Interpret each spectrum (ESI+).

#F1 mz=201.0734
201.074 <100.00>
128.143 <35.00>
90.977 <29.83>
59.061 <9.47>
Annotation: Best ion formula, uncertain: C7H14NaO5+. This scan alone may not settle the call. RT 7.8 min.

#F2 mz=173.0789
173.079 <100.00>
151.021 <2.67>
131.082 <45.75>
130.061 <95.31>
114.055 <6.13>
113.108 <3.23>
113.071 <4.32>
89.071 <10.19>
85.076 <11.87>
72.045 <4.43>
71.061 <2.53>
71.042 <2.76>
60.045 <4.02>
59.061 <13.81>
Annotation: Low-mass fragments fit 131.082 C5H11N2O2+, 114.055 C5H8NO2+. Formula: undetermined. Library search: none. RT 7.8 min.

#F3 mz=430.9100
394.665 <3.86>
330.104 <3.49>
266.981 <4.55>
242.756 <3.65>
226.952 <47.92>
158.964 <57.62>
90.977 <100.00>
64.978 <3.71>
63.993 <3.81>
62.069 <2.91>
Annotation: Likely inorganic or metal-containing ion. Confidence 0.80. RT 7.8 min.

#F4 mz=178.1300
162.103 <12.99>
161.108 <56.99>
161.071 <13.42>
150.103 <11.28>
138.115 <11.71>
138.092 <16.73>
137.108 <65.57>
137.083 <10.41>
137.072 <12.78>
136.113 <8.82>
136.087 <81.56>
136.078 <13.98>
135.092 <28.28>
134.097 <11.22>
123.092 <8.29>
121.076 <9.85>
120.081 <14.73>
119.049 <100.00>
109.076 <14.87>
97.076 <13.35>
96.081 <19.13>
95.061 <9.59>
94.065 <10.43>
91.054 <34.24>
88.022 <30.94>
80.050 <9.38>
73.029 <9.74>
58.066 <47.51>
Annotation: Low-mass fragments fit 97.076 C5H9N2+, 96.081 C6H10N+. Formula: undetermined. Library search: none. RT 7.9 min.

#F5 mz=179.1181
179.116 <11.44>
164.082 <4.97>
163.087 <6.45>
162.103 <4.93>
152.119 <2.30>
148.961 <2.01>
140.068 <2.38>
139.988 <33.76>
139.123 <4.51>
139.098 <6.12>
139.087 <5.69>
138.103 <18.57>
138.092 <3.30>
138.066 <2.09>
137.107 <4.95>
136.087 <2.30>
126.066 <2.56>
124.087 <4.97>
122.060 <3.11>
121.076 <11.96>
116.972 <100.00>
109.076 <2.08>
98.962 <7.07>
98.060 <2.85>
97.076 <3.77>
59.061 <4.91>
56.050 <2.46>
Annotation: Best ion formula, uncertain: C10H15N2O+. The call may need more than this one scan. Some main peaks are unassigned, so the spectrum may be mixed. RT 7.9 min.

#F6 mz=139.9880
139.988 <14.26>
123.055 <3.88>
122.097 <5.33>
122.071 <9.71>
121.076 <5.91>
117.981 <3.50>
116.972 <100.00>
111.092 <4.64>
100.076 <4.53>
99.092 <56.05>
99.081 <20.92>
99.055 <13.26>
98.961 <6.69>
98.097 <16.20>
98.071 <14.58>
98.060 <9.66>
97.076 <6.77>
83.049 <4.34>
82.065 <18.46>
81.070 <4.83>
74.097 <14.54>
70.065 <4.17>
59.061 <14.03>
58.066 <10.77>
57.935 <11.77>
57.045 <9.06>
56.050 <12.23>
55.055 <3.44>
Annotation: Formula: undetermined. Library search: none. RT 7.9 min.

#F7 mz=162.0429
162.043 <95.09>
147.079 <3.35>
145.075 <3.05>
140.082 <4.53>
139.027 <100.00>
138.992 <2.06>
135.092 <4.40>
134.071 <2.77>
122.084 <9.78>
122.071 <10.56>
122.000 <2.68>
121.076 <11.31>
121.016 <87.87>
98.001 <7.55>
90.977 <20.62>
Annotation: Formula: undetermined. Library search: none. RT 7.9 min.

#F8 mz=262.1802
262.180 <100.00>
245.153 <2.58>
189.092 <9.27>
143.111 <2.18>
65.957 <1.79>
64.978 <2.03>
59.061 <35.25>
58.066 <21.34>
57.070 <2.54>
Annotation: The ion is C16H24NO2+. This scan alone may not settle the call. RT 7.9 min.

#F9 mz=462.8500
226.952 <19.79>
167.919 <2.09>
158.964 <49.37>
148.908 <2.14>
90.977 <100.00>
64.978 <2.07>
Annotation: Probably not a sample metabolite as such: salt cluster ion, C4H8O10Cl2Na6K+. Confidence 0.87. RT 8.0 min.

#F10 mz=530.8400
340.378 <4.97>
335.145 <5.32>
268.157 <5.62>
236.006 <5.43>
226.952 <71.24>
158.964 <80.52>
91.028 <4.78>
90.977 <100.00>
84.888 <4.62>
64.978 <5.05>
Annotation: Probably not a sample metabolite as such: salt cluster ion, C5H9O12Cl2Na7K+. Confidence 0.85. RT 8.0 min.

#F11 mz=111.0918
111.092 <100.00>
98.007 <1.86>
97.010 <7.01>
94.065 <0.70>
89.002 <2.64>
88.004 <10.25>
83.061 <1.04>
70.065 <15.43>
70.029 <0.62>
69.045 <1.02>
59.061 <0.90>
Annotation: The ion is C6H11N2+. RT 8.0 min.

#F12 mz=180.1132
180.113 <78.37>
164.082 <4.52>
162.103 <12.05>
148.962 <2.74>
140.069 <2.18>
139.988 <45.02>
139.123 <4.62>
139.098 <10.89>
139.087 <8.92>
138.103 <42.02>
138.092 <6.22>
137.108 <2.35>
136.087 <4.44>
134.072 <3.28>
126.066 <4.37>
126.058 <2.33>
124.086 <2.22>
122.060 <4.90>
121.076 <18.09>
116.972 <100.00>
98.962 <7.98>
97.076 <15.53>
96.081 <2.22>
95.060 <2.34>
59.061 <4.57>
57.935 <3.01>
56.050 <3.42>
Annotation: Likely formula C9H13N3O ([M+H]+, ion C9H14N3O+). RT 8.0 min.

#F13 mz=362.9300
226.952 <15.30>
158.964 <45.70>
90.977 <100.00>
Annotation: Probably not a sample metabolite as such: salt cluster ion, C2H9O10SNa6+. Confidence 0.97. RT 8.1 min.

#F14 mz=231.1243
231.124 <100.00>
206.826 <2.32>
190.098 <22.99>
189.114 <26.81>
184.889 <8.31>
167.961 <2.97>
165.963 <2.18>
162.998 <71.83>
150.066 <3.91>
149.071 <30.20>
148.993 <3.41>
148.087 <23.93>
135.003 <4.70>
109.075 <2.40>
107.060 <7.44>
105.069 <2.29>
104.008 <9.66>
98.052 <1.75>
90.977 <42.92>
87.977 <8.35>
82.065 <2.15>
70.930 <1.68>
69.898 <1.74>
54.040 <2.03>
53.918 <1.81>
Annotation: The ion is C12H15N4O+. This scan alone may not settle the call. RT 8.1 min.

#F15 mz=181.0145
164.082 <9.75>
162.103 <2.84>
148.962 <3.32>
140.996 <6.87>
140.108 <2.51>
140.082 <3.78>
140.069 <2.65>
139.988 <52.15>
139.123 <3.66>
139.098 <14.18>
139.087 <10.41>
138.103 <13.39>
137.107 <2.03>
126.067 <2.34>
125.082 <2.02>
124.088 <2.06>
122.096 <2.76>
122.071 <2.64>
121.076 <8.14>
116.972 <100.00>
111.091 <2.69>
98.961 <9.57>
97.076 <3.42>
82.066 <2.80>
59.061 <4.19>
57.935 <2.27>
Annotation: Probably not a sample metabolite as such: nickel adduct ion, NiC6H9N3+. Confidence 0.54. RT 8.1 min.

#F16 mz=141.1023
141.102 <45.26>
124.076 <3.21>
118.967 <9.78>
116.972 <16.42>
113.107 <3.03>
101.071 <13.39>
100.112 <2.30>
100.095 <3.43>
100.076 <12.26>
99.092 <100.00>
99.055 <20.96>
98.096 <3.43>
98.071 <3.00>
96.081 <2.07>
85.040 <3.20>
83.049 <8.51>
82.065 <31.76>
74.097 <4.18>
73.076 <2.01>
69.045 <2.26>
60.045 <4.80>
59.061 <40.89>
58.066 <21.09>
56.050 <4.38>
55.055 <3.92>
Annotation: Likely formula C7H12N2O ([M+H]+, ion C7H13N2O+). Confidence 0.83. RT 8.1 min.
Peak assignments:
- 141.102 C7H13N2O+ precursor
- 101.071 C4H9N2O+ loss of C3H4
- 100.076 C5H10NO+ loss of C2H3N
- 99.092 C5H11N2+ loss of C2H2O
- 99.055 C4H7N2O+ loss of C3H6
- 83.049 C5H7O+ loss of C2H6N2
- 82.065 C5H8N+ loss of C2H5NO
- 74.097 C4H12N+ loss of C3HNO
- 60.045 C2H6NO+ loss of C5H7N
- 59.061 C2H7N2+ loss of C5H6O
- 58.066 C3H8N+ loss of C4H5NO
- 56.050 C3H6N+ loss of C4H7NO

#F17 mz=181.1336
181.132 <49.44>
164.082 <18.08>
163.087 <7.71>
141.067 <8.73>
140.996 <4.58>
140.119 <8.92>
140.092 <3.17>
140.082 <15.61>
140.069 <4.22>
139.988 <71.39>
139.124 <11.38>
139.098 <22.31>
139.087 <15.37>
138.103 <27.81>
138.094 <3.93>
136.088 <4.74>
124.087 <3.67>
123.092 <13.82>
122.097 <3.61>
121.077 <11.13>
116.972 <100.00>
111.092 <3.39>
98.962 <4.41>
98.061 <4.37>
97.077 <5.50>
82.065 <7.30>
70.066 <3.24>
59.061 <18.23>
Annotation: Precursor loses C2H2O to 139.124, C3H6 to 139.087. Low-mass fragments fit 140.119 C7H14N3+, 139.124 C8H15N2+, 139.098 C6H11N4+, 139.087 C7H11N2O+, 138.103 C7H12N3+, 123.092 C7H11N2+, 121.077 C7H9N2+, 97.077 C5H9N2+, 82.065 C5H8N+, 59.061 C2H7N2+. Formula: undetermined. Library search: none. RT 8.1 min.

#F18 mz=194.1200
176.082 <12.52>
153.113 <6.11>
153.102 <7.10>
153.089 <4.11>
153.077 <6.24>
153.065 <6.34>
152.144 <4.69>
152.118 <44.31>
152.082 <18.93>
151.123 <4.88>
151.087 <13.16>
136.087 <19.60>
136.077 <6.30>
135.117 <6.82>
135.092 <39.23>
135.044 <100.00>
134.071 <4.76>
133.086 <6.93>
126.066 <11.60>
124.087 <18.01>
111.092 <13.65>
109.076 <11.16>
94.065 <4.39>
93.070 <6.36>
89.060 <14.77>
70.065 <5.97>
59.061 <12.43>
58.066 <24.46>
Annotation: Low-mass fragments fit 89.060 C4H9O2+, 58.066 C3H8N+. Formula: undetermined. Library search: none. RT 8.1 min.

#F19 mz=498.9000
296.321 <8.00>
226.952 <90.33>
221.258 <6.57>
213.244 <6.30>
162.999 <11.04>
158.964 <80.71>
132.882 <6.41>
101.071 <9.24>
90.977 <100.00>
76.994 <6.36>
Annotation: Probably not a sample metabolite as such: salt cluster ion, C7H3O10F6Na6+. Confidence 0.96. RT 8.2 min.

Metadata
Acquired on: Q Exactive
Sample: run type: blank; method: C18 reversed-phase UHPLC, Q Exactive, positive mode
Dataset: EMP 500 Metabolomics
Tags: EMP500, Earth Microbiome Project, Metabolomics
